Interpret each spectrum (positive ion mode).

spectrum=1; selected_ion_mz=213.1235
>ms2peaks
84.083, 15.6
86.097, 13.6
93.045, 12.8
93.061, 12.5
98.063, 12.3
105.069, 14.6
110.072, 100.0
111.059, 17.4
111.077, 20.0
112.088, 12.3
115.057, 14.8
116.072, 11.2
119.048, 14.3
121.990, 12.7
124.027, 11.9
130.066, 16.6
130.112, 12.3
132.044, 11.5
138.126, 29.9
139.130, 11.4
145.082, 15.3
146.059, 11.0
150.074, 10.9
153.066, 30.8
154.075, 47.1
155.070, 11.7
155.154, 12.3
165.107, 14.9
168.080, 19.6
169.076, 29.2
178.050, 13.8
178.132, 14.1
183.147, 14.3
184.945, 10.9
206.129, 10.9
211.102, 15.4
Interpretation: Mass differences fit C5H7NO3 to 84.083. Fragments with one fitting formula: 116.072 C5H10NO2+, 86.097 C5H12N+, 84.083 C5H10N+. Tentative formulas, best first: C10H17N2O3+ 0.33. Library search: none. Elutes at 2.1 min.

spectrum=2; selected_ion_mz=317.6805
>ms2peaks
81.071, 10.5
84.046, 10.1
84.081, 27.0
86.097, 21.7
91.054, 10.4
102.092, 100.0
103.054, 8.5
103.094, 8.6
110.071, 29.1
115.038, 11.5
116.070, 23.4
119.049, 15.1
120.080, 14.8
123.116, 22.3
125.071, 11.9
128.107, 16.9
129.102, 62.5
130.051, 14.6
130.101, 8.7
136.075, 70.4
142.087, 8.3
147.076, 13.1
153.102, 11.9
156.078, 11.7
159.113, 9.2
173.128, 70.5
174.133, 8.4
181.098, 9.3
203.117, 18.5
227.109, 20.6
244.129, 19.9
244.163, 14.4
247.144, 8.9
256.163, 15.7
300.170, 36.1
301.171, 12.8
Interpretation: Fragments with one fitting formula: 116.070 C5H10NO2+, 86.097 C5H12N+, 84.081 C5H10N+, 84.046 C4H6NO+, 81.071 C6H9+. No confident formula. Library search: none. Elutes at 2.2 min.

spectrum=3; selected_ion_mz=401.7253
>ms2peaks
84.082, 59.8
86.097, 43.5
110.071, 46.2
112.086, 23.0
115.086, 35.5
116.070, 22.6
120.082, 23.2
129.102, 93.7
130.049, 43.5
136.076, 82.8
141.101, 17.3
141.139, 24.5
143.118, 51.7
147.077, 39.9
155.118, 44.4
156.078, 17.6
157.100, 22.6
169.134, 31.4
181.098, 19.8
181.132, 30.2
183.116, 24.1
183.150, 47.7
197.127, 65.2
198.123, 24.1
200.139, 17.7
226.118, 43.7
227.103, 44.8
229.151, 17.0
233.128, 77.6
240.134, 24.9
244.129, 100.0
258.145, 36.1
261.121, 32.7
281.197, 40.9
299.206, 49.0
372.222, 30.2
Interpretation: Fragments with one fitting formula: 141.139 C8H17N2+, 116.070 C5H10NO2+, 115.086 C5H11N2O+, 86.097 C5H12N+, 84.082 C5H10N+. No confident formula. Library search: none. Elutes at 2.3 min.

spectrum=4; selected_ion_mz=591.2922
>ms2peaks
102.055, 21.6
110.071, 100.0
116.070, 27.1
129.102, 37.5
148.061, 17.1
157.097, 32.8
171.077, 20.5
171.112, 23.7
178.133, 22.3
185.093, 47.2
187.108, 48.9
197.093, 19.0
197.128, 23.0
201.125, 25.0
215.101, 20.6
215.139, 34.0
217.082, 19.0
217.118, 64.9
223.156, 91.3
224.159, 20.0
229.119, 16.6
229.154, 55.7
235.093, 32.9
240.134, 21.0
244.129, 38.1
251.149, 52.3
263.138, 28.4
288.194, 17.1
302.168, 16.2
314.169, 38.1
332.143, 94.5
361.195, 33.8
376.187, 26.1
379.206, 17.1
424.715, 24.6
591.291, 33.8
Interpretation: Tentative composition C24H43N6O11+. This ion alone may not settle the call. Elutes at 2.3 min.
Peaks: m/z 102.055 C4H8NO2+; m/z 110.071 C5H8N3+; m/z 116.070 C5H10NO2+; m/z 129.102 C6H13N2O+; m/z 157.097 C7H13N2O2+; m/z 171.077 C7H11N2O3+; m/z 171.112 C8H15N2O2+; m/z 178.133 C10H16N3+; m/z 185.093 C8H13N2O3+; m/z 187.108 C8H15N2O3+; m/z 197.093 C9H13N2O3+; m/z 197.128 C10H17N2O2+; m/z 201.125 C9H17N2O3+; m/z 215.139 C10H19N2O3+; m/z 229.154 C11H21N2O3+; m/z 240.134 C11H18N3O3+; m/z 244.129 C10H18N3O4+

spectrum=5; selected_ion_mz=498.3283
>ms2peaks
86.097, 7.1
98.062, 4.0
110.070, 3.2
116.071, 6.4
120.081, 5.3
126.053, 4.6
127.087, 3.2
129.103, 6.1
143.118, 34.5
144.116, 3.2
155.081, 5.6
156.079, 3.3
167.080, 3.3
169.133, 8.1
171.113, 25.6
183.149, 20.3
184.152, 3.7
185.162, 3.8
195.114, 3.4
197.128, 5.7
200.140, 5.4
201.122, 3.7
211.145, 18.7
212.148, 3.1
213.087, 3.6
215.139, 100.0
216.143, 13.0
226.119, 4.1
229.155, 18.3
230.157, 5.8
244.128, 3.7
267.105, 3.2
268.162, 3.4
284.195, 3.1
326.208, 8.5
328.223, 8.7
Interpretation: Ion C24H44N5O6+, likely [M+H]+ of C24H43N5O6; structure open. Elutes at 3.4 min.
Peaks: m/z 86.097 C5H12N+; m/z 116.071 C5H10NO2+; m/z 120.081 C8H10N+; m/z 129.103 C6H13N2O+; m/z 143.118 C7H15N2O+; m/z 155.081 C7H11N2O2+; m/z 169.133 C9H17N2O+; m/z 171.113 C8H15N2O2+; m/z 183.149 C10H19N2O+; m/z 197.128 C10H17N2O2+; m/z 200.140 C9H18N3O2+; m/z 211.145 C11H19N2O2+; m/z 215.139 C10H19N2O3+; m/z 226.119 C10H16N3O3+; m/z 229.155 C11H21N2O3+

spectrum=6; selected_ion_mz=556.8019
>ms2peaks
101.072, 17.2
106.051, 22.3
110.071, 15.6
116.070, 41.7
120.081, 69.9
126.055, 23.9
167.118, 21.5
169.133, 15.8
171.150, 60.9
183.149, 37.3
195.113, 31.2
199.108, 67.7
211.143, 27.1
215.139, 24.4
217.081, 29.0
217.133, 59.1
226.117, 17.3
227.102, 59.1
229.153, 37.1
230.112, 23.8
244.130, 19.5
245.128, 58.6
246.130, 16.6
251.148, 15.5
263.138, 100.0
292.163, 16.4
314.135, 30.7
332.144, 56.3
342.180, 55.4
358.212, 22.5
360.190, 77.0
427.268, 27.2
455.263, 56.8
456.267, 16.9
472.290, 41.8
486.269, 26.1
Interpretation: Fragments with one fitting formula: 116.070 C5H10NO2+, 101.072 C4H9N2O+. No confident formula. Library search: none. Elutes at 3.8 min.

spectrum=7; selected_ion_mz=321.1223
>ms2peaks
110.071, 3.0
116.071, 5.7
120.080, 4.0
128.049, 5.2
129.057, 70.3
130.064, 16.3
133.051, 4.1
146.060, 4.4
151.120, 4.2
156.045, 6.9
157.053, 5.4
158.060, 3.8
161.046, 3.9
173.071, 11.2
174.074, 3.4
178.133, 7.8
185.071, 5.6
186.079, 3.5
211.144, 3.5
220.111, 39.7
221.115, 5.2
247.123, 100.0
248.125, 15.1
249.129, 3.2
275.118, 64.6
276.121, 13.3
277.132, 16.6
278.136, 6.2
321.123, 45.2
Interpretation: Ion C19H17N2O3+, likely [M+H]+ of C19H16N2O3; structure open. Elutes at 4.0 min.
Peaks: m/z 116.071 C5H10NO2+; m/z 120.080 C8H10N+; m/z 128.049 C9H6N+; m/z 130.064 C9H8N+; m/z 146.060 C9H8NO+; m/z 156.045 C10H6NO+; m/z 173.071 C10H9N2O+; m/z 185.071 C11H9N2O+; m/z 220.111 C16H14N+; m/z 247.123 C17H15N2+ loss of C2H2O3; m/z 275.118 C18H15N2O+ loss of CH2O2; m/z 277.132 C18H17N2O+ loss of CO2; m/z 321.123 C19H17N2O3+ precursor
Candidates for C19H16N2O3 [M+H]+, with the chance of each: 3-phenyl-2-(quinoline-6-carbonylamino)propanoic acid, O=C(NC(Cc1ccccc1)C(=O)O)c1ccc2ncccc2c1, p=0.13; 3-phenyl-2-(quinoline-4-carbonylamino)propanoic acid, O=C(NC(Cc1ccccc1)C(=O)O)c1ccnc2ccccc12, p=0.09; not listed, p=0.78

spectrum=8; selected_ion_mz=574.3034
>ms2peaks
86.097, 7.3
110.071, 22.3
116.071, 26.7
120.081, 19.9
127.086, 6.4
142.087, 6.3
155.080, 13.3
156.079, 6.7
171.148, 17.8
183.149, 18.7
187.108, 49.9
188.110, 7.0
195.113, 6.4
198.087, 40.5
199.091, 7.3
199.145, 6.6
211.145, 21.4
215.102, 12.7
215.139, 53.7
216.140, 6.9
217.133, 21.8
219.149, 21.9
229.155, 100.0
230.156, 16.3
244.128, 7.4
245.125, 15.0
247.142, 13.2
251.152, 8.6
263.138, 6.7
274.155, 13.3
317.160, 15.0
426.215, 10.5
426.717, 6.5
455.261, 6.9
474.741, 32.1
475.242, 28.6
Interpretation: Fragments with one fitting formula: 116.071 C5H10NO2+, 86.097 C5H12N+. No confident formula. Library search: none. Elutes at 4.0 min.

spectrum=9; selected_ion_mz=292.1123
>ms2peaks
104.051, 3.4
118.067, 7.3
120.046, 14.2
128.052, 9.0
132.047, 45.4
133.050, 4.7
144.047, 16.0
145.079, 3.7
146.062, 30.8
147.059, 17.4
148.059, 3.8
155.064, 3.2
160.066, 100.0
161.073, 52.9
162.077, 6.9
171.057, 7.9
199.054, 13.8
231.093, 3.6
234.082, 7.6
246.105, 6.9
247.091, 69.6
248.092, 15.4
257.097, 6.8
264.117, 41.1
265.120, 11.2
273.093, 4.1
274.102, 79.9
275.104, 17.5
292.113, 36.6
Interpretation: Mass differences fit H2O to 274.102, CO to 264.117, CH3NO to 247.091. Tentative formulas, best first: C14H18N3O2S+ 0.71. The first would be C14H17N3O2S as [M+H]+. If C14H18N3O2S+: peaks explained: 274.102 C14H16N3OS+, 264.117 C13H18N3OS+, 247.091 C13H15N2OS+, 246.105 C13H16N3S+, 199.054 C8H11N2O2S+, 147.059 C5H11N2OS+, 146.062 C6H12NOS+, 144.047 C6H10NOS+, 132.047 C5H10NOS+, 128.052 C6H10NS+, 120.046 C4H10NOS+, 118.067 C5H12NS+. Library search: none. Elutes at 4.1 min.

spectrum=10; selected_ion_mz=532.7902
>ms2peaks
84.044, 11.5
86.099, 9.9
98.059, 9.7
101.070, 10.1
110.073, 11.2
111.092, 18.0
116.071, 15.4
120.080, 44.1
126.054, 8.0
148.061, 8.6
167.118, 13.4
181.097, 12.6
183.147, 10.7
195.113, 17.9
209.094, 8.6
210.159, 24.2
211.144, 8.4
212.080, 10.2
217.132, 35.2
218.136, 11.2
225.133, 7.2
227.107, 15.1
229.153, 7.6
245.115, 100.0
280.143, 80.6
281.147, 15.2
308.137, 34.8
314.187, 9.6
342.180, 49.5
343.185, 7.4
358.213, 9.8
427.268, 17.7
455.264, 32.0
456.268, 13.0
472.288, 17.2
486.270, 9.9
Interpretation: Fragments with one fitting formula: 116.071 C5H10NO2+, 101.070 C4H9N2O+. No confident formula. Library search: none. Elutes at 4.7 min.

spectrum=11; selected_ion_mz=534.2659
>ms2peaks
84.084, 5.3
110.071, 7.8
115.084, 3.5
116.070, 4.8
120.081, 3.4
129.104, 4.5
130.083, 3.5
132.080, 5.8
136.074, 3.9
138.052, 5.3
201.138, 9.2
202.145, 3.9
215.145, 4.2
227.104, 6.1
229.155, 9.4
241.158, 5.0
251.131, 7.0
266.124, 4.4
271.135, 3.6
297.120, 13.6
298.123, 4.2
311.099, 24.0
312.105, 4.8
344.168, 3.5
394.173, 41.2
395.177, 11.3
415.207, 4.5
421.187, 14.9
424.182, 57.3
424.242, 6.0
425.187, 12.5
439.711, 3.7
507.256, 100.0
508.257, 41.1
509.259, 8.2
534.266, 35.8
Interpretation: Tentative composition C27H37N5NaO5+. This ion alone may not settle the call. Elutes at 4.9 min.
Peaks: m/z 110.071 C5H8N3+; m/z 116.070 C5H10NO2+; m/z 129.104 C6H13N2O+; m/z 132.080 C9H10N+; m/z 215.145 C15H19O+; m/z 251.131 C15H15N4+; m/z 311.099 C15H16N2NaO4+; m/z 312.105 C13H15N5NaO3+; m/z 424.182 C21H27N3NaO5+; m/z 507.256 C26H36N4NaO5+ loss of HCN; m/z 534.266 C27H37N5NaO5+ precursor

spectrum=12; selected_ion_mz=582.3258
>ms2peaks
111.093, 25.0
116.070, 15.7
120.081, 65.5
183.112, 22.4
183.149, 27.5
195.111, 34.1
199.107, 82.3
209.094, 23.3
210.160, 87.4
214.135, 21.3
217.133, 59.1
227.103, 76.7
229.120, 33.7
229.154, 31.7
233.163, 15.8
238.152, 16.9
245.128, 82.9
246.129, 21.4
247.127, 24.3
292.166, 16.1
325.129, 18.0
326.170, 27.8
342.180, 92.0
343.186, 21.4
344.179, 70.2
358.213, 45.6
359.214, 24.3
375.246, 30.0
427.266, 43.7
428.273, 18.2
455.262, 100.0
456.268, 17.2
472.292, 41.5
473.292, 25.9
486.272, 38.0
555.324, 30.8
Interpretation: Fragments with one fitting formula: 116.070 C5H10NO2+, 111.093 C6H11N2+. No confident formula. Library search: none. Elutes at 4.9 min.

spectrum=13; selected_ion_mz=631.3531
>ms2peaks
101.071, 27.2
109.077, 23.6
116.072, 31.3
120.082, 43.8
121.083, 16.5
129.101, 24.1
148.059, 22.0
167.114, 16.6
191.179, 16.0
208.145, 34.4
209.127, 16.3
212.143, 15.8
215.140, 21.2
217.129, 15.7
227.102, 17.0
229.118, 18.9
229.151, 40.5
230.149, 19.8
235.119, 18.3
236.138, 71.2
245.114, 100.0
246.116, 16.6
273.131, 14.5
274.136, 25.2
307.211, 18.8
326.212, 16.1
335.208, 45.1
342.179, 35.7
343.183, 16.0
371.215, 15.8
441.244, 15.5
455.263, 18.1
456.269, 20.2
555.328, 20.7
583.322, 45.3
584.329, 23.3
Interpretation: Fragments with one fitting formula: 116.072 C5H10NO2+, 109.077 C6H9N2+, 101.071 C4H9N2O+. No confident formula. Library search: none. Elutes at 5.0 min.

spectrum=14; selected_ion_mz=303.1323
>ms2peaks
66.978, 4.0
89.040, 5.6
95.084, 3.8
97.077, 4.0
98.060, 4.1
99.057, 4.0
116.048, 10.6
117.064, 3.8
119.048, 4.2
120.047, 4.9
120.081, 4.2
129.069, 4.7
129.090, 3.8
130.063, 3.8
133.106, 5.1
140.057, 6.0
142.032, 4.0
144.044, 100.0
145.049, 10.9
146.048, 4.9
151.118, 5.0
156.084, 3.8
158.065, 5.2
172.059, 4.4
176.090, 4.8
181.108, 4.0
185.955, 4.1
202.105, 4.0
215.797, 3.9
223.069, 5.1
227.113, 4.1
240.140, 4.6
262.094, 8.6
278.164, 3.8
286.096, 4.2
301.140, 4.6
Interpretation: Tentative composition C16H19N2O4+. Elutes at 5.1 min.
Peaks: m/z 89.040 C7H5+; m/z 97.077 C5H9N2+; m/z 98.060 C5H8NO+; m/z 116.048 C8H6N+; m/z 119.048 C8H7O+; m/z 120.081 C8H10N+; m/z 129.069 C10H9+; m/z 144.044 C9H6NO+; m/z 172.059 C7H10NO4+; m/z 176.090 C7H14NO4+; m/z 223.069 C10H11N2O4+ loss of C6H8

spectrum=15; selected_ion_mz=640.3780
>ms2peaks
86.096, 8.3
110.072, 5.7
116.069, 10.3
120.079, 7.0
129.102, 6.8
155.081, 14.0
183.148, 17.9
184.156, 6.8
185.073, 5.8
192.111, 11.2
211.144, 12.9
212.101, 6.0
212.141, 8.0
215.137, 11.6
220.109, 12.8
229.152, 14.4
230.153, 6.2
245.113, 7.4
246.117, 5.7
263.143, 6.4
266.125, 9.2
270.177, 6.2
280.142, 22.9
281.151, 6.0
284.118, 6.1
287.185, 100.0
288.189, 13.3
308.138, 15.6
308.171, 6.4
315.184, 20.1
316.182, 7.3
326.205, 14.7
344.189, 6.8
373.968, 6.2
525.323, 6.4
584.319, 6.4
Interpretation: Fragments with one fitting formula: 116.069 C5H10NO2+, 86.096 C5H12N+. No confident formula. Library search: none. Elutes at 5.1 min.

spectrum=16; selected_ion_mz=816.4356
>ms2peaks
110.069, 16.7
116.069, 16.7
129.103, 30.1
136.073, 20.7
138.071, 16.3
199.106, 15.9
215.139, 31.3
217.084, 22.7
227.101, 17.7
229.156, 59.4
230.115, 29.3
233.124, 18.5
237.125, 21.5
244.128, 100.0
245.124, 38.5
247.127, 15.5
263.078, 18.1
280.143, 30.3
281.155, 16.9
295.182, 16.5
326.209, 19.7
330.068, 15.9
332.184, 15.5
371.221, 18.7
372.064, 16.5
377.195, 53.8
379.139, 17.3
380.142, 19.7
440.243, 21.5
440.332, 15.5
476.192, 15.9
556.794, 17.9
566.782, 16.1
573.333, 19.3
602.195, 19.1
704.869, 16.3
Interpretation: Fragments with one fitting formula: 116.069 C5H10NO2+. No confident formula. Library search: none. Elutes at 5.3 min.

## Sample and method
Source given for the study: environmental samples
MS platform: maXis
Preparation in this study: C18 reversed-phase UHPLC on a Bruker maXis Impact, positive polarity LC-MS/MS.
Setting: cave
Material: bacterial isolate
Project: Cave Bacteria Metabolic Profiling
